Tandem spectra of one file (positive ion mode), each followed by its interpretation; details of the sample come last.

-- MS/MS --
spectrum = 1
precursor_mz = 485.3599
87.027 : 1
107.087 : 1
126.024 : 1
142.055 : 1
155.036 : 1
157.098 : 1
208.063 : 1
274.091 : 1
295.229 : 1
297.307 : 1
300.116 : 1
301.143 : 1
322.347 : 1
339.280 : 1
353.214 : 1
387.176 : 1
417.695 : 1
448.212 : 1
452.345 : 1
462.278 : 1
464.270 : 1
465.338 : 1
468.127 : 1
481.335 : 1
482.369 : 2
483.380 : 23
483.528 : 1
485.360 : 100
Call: Ion formula probably C29H50NaO4+. Another ion of the same compound would help confirm this. Retention time: 10.0 min.

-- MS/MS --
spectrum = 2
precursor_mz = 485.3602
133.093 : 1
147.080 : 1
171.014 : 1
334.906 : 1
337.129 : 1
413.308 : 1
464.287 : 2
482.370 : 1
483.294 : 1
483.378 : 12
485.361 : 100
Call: Ion formula probably C29H50NaO4+. Another ion of the same compound would help confirm this. Retention time: 10.0 min.

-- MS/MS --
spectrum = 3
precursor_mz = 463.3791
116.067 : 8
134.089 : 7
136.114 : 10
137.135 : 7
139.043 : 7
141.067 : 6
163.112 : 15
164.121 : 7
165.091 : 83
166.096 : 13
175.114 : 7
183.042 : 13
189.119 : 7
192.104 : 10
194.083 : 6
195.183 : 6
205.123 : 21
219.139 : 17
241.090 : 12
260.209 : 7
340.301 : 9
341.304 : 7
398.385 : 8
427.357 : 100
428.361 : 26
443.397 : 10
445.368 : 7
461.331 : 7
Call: Ion formula probably C29H51O4+. (p = 0.85). Retention time: 10.0 min.
Peaks:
  163.112: C11H15O+
  165.091: C10H13O2+
  205.123: C13H17O2+
  219.139: C14H19O2+
  341.304: C21H41O3+ loss of C8H10O
  427.357: C29H47O2+ loss of 2 H2O
  445.368: C29H49O3+ loss of H2O
Candidates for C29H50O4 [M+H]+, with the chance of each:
  CC1=C(C)C(=O)C(CCC(C)(O)CCCC(C)CCCC(C)CCCC(C)(C)O)=C(C)C1=O, p=0.07
  CC1=C(C)C(=O)C(CCC(C)(O)CCCC(C)CCCC(C)CCCC(C)CO)=C(C)C1=O, p=0.06
  something else, p=0.87

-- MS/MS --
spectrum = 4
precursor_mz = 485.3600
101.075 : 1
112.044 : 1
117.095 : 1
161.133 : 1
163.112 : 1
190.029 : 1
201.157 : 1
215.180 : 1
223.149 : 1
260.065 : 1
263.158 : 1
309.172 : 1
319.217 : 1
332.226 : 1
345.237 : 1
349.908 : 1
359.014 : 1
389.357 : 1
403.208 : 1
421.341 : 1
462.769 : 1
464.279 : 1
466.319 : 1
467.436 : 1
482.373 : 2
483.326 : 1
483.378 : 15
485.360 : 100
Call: Ion formula probably C31H49O4+. This scan alone may not settle the call. Retention time: 10.0 min.

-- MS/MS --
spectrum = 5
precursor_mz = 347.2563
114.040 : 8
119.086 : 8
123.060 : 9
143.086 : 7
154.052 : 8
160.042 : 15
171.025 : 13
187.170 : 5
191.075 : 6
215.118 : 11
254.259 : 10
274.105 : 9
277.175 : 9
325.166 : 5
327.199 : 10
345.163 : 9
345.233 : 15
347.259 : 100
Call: Ion formula probably C20H36NaO3+. This scan alone may not settle the call. Retention time: 10.0 min.

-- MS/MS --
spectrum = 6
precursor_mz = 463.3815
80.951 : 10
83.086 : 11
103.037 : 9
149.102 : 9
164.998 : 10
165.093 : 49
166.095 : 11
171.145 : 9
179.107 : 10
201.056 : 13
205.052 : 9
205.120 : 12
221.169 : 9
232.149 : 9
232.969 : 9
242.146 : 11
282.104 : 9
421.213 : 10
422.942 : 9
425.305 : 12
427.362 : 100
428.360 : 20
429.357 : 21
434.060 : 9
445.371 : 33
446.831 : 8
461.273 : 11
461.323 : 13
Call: Ion formula probably C29H51O4+. This scan alone may not settle the call. Retention time: 10.0 min.

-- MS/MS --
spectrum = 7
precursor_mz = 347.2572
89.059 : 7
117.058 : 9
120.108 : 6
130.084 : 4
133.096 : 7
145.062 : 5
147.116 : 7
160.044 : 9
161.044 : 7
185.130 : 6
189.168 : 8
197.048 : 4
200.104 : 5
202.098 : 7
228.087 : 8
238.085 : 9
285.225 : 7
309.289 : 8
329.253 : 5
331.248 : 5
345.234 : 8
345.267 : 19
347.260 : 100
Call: Ion formula probably C20H36NaO3+. This scan alone may not settle the call. Retention time: 10.1 min.

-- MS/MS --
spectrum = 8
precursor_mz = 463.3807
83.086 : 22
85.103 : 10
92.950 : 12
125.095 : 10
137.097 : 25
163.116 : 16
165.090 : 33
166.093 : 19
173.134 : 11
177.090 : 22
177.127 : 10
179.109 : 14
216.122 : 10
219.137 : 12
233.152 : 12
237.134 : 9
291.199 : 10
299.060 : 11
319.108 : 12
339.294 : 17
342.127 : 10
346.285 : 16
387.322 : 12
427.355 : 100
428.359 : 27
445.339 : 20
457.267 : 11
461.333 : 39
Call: Composition C29H51O4+; not identified further. This scan alone may not settle the call. (p = 0.90). Retention time: 10.1 min.
Peaks:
  83.086: C6H11+
  85.103: C6H13+
  125.095: C8H13O+
  137.097: C9H13O+
  165.090: C10H13O2+
  177.090: C11H13O2+
  177.127: C12H17O+
  219.137: C14H19O2+
  233.152: C15H21O2+
  387.322: C26H43O2+ loss of C3H8O2
  427.355: C29H47O2+ loss of 2 H2O

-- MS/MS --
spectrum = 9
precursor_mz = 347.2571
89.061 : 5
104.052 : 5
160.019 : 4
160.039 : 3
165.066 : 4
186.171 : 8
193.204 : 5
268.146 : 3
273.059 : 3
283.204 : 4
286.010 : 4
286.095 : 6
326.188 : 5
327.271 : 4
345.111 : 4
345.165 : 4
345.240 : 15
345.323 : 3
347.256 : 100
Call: Ion formula probably C20H36NaO3+. This scan alone may not settle the call. Retention time: 10.1 min.

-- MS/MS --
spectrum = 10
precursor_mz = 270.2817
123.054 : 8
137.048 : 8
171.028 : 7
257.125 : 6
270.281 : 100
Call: Ion formula probably C17H36NO+. This scan alone may not settle the call. Retention time: 10.2 min.

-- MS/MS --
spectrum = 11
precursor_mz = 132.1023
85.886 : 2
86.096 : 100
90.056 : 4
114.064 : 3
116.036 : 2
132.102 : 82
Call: Likely formula C6H13NO2 ([M+H]+, ion C6H14NO2+). Class: Carboxylic acids and derivatives. (p = 0.87). Retention time: 10.3 min.
Peaks:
  86.096: C5H12N+ loss of CH2O2
  90.056: C3H8NO2+ loss of C3H6
  132.102: precursor
Candidates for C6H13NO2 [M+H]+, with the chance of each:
  Isoleucine, CCC(C)C(N)C(=O)O, p=0.34
  Leucine, CC(C)CC(N)C(=O)O, p=0.04
  something else, p=0.62

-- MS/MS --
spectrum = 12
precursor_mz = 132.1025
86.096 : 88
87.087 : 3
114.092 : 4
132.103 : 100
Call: Likely formula C6H13NO2 ([M+H]+, ion C6H14NO2+). Class: Carboxylic acids and derivatives. (p = 0.85). Retention time: 10.3 min.
Peaks:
  86.096: C5H12N+ loss of CH2O2
  132.103: precursor
Candidates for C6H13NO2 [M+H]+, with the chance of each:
  Leucine, CC(C)CC(N)C(=O)O, p=0.34
  Isoleucine, CCC(C)C(N)C(=O)O, p=0.04
  something else, p=0.62

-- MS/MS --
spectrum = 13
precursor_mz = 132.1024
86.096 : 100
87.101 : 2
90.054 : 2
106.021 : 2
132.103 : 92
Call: Tentatively Leucine, CC(C)CC(N)C(=O)O or a related isomer (C6H13NO2, [M+H]+). (p = 0.64). Retention time: 10.3 min.
Peaks:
  86.096: C5H12N+ loss of CH2O2
  132.103: precursor
Candidates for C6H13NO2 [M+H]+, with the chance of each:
  Leucine, CC(C)CC(N)C(=O)O, p=0.64
  Isoleucine, CCC(C)C(N)C(=O)O, p=0.06
  something else, p=0.30

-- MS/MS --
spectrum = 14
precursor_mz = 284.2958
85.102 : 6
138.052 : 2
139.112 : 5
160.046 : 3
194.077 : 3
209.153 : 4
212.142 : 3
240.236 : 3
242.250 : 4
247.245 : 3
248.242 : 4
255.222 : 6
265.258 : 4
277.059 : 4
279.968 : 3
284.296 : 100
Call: Ion formula probably C18H38NO+. This scan alone may not settle the call. Retention time: 10.3 min.

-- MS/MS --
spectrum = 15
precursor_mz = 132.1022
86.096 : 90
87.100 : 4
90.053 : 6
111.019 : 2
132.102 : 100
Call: [M+H]+ of C6H13NO2; probably Leucine, CC(C)CC(N)C(=O)O or a near isomer. (p = 0.72). Retention time: 10.3 min.
Peaks:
  86.096: C5H12N+ loss of CH2O2
  90.053: C3H8NO2+ loss of C3H6
  132.102: precursor
Candidates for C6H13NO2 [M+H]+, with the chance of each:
  Leucine, CC(C)CC(N)C(=O)O, p=0.72
  Isoleucine, CCC(C)C(N)C(=O)O, p=0.05
  something else, p=0.23

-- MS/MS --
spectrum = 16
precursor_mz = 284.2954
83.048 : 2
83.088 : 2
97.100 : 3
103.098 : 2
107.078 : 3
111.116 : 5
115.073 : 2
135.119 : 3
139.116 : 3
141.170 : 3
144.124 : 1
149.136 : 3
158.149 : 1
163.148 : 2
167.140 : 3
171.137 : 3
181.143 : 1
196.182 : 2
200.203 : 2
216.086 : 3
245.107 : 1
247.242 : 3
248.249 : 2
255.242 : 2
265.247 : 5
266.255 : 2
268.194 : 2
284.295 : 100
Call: Ion formula probably C18H38NO+. Retention time: 10.3 min.

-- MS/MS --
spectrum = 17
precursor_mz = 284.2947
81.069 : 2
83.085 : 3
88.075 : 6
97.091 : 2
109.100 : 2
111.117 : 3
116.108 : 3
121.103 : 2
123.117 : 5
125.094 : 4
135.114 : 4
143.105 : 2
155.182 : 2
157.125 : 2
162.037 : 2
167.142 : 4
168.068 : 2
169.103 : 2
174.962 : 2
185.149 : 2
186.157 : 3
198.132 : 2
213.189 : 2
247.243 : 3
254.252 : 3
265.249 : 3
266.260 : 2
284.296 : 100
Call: Ion formula probably C18H38NO+. Retention time: 10.3 min.

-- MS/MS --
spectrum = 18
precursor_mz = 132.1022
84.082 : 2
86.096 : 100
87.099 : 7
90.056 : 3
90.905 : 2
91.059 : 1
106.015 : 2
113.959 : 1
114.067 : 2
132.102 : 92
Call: Tentatively Leucine, CC(C)CC(N)C(=O)O or a related isomer (C6H13NO2, [M+H]+). Class: Carboxylic acids and derivatives. (p = 0.60). Retention time: 10.4 min.
Peaks:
  86.096: C5H12N+ loss of CH2O2
  132.102: precursor
Candidates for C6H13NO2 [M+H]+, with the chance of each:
  Leucine, CC(C)CC(N)C(=O)O, p=0.60
  Isoleucine, CCC(C)C(N)C(=O)O, p=0.09
  something else, p=0.31

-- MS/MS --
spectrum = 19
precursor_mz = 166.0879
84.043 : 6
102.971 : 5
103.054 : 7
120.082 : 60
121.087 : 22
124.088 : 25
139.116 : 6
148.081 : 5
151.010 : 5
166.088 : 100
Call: Losses from the precursor: CH2O2 to 120.082. Tentative formulas, best first: C9H12NO2+ 0.82. If right, neutral C9H11NO2, [M+H]+. If C9H12NO2+: peaks explained: 120.082 C8H10N+, 103.054 C8H7+, 84.043 C4H6NO+. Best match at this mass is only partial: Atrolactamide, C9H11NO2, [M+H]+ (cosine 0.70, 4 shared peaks). Retention time: 10.4 min.

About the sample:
Species: Mus musculus
MS platform: maXis
Extract: ethanol-water (9:1)
Health: NASH, obesity, HCC,CD8KO, ABX
Method: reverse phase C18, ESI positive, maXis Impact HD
Genotype: Cd8a knockout
Treatment: high-fat diet
Strain: C57Bl/6
Time: 11 months
Antibiotics: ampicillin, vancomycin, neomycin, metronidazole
Material: feces
Dataset: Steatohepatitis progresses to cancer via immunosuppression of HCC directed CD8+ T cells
